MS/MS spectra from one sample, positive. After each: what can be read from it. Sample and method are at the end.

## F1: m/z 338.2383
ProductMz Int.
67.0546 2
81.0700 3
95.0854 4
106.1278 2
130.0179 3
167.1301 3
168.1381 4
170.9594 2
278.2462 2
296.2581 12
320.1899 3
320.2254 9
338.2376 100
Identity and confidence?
Ion formula probably C18H34NaO4+. The selected precursor is its M+1 isotope peak. RT = 4.4 min

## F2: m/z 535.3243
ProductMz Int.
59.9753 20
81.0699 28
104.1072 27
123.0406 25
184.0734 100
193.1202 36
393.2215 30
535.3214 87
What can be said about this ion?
By mass alone: 104.1072 C5H14NO+, 81.0699 C6H9+. Formula: undetermined. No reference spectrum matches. RT = 4.4 min

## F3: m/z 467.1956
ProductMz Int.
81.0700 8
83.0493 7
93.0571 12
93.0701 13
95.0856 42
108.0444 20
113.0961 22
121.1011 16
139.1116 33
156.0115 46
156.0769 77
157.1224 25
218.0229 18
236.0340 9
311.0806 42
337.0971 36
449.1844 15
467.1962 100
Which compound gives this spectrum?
Ion formula probably C21H31N4O6S+. Confidence 0.59. RT = 4.4 min.
Assigned peaks: 467.1962: precursor; 449.1844: C21H29N4O5S+ (H2O lost); 337.0971: C14H17N4O4S+; 311.0806: C12H15N4O4S+; 157.1224: C9H17O2+; 156.0769: C6H10N3O2+; 156.0115: C6H6NO2S+; 139.1116: C9H15O+; 121.1011: C9H13+; 113.0961: C7H13O+; 108.0444: C6H6NO+; 95.0856: C7H11+; 93.0701: C7H9+; 93.0571: C6H7N+•; 83.0493: C5H7O+; 81.0700: C6H9+

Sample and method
Species: Homo sapiens
Mass spectrometer: Q Exactive
This injection: time: day 6; material: skin swab; clinical group: Staphylococcus aureus device infection; method: C18 reverse phase, positive ESI, Q Exactive; extract: ethanol-water (1:1); treatment: bacteriophage therapy with antibiotics
Project: Bacteriophage
MassIVE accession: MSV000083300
